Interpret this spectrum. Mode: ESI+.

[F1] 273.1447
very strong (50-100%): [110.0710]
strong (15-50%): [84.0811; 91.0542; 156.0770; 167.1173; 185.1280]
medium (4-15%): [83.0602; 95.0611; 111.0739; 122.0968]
Ion formula probably C12H21N2O5+. RT 53 s.

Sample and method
Species: Homo sapiens
MS platform: maXis
Sample: material: urine; clinical group: pregnant; method: C18 RP-UHPLC, positive, Bruker maXis Impact; treatment: before probiotic supplement
Title: Seed - Probiotic Supplement During Pregnancy
